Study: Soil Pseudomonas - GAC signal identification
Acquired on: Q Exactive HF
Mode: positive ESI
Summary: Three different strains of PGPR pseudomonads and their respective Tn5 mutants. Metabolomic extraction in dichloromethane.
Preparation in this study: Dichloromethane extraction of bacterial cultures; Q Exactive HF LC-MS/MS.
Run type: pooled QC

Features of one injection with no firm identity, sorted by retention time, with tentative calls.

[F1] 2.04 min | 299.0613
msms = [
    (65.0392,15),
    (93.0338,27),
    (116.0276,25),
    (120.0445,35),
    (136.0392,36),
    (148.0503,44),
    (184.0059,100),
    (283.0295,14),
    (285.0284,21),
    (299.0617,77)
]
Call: Fragments with one fitting formula: 148.0503 C7H6N3O+, 93.0338 C6H5O+.

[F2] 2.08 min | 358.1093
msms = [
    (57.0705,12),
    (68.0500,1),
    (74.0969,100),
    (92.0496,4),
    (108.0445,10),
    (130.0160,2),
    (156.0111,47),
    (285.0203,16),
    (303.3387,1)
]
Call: Fragments with one fitting formula: 108.0445 C6H6NO+, 74.0969 C4H12N+.

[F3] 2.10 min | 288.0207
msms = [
    (68.0500,12,"C4H6N+"),
    (92.0498,17,"C6H6N+ loss of C4H5ClN2O3S"),
    (93.0531,18),
    (108.0446,46,"C6H6NO+ loss of C4H5ClN2O2S"),
    (109.0480,50),
    (156.0112,81,"C6H6NO2S+ loss of C4H5ClN2O"),
    (157.0147,100),
    (158.0065,11),
    (159.0100,11,"C4H5N3O2S+•"),
    (288.0203,10,"C10H11ClN3O3S+ precursor")
]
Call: Ion formula C10H11ClN3O3S+; adduct and structure open.

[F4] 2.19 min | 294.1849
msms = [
    (58.0658,60,"C3H8N+ dimethyliminium"),
    (84.0812,22,"C5H10N+"),
    (191.0855,16,"C15H11+ loss of C5H13NO"),
    (205.1009,18,"C16H13+ loss of C4H11NO"),
    (215.0852,11),
    (216.0932,47,"C17H12+•"),
    (229.0997,6),
    (231.1164,55,"C18H15+ loss of C2H9NO"),
    (276.1743,100,"C20H22N+ loss of H2O"),
    (294.1851,13,"C20H24NO+ precursor")
]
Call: [M+H]+ of C20H23NO, probably E-10-Hydroxyamitriptyline, CN(C)CCC=C1c2ccccc2CC(O)c2ccccc21.
Possible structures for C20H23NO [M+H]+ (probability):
- 0.72 E-10-Hydroxyamitriptyline, CN(C)CCC=C1c2ccccc2CC(O)c2ccccc21
- 0.05 CN(C)CCCC1(O)c2ccccc2C=Cc2ccccc21
- 0.23 other

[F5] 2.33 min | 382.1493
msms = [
    (176.1068,49,"C11H14NO+"),
    (194.0806,24,"C10H12NO3+ loss of C8H12O5"),
    (204.1016,40,"C12H14NO2+ loss of C6H10O6"),
    (222.1122,68,"C12H16NO3+ loss of C6H8O5"),
    (232.0973,12,"C13H14NO3+ loss of C5H10O5"),
    (256.0959,13),
    (292.1176,100,"C15H18NO5+ loss of C3H6O3"),
    (320.1483,17),
    (338.1587,49),
    (364.1377,22)
]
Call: Likely formula C18H23NO8 ([M+H]+, ion C18H24NO8+).

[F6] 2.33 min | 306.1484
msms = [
    (58.0658,100,"C3H8N+"),
    (84.0812,5,"C5H10N+"),
    (193.0647,4),
    (202.0769,3),
    (215.0845,5),
    (217.1011,16,"C17H13+ loss of C3H7NO2"),
    (222.7570,4),
    (245.0944,4),
    (288.1373,3),
    (306.1489,24,"C20H20NO2+ precursor")
]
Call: Tentative composition C20H20NO2+.

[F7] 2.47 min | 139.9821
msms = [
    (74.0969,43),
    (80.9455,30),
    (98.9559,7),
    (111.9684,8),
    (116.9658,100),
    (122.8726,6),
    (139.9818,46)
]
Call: Likely inorganic or metal-containing ion.

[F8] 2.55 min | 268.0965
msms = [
    (136.0615,2),
    (151.8116,2),
    (184.1120,6,"C13H14N+ loss of C3O3"),
    (196.1322,2),
    (207.7831,2),
    (212.1068,23,"C14H14NO+ loss of C2O2"),
    (224.9709,3),
    (240.1019,3,"C15H14NO2+ loss of CO"),
    (268.0964,100,"C16H14NO3+ precursor")
]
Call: Ion formula C16H14NO3+; adduct and structure open.
Possible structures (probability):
- 0.30 Coumarin 343, O=C(O)c1cc2cc3c4c(c2oc1=O)CCCN4CCC3 as [M+H-H2O]+
- 0.04 Cc1cc(=O)oc2c1c(=O)n1c3c(cccc23)CCC1 as [M+H]+
- 0.66 other

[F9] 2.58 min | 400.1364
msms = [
    (142.0864,6,"C7H12NO2+"),
    (164.1068,19,"C10H14NO+"),
    (170.0806,8,"C8H12NO3+"),
    (192.0621,13),
    (194.1169,19,"C11H16NO2+"),
    (207.0259,27,"C8H8NaO5+ loss of C11H15NO2"),
    (222.1122,7,"C12H16NO3+ loss of C7H7NaO4"),
    (224.9878,8,"C6H4NNaO7+•"),
    (354.0933,14),
    (400.1356,100,"C19H23NNaO7+ precursor")
]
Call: Tentative composition C19H23NNaO7+. Another ion of the same compound would help confirm this.

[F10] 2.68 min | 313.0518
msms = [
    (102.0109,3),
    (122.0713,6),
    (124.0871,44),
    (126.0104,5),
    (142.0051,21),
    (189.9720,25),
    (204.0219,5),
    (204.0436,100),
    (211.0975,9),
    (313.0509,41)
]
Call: Ion formula C12H14ClN4O2S+; adduct and structure open.

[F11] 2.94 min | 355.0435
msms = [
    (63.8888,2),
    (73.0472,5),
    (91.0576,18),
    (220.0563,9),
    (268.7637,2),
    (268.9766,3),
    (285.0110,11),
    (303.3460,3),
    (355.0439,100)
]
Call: Likely siloxane background ion.

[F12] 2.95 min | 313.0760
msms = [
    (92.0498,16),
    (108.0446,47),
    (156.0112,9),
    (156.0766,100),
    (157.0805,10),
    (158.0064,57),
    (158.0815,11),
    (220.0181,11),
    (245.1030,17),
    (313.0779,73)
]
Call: Tentative formulas, best first: C12H14FN4O3S+ (81% of fragment height). Fragments with one fitting formula: 156.0766 C6H10N3O2+, 108.0446 C6H6NO+, 92.0498 C6H6N+.

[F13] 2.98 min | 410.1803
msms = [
    (178.0860,62,"C10H12NO2+"),
    (204.1021,37,"C12H14NO2+"),
    (220.1019,32),
    (228.1016,35,"C14H14NO2+ loss of C6H14O6"),
    (300.0865,60),
    (304.1180,32,"C16H18NO5+ loss of C4H10O3"),
    (318.1337,26,"C17H20NO5+ loss of C3H8O3"),
    (332.1118,23),
    (350.1592,100,"C18H24NO6+ loss of C2H4O2"),
    (382.1854,25,"C19H28NO7+ loss of CO")
]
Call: Likely formula C20H27NO8 ([M+H]+, ion C20H28NO8+).

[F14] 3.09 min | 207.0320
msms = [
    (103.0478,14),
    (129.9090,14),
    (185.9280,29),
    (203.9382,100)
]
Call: Likely inorganic or metal-containing ion.

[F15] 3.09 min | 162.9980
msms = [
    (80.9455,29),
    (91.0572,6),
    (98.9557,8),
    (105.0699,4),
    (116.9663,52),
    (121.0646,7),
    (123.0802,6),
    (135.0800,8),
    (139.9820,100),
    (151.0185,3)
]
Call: Likely inorganic or metal-containing ion.
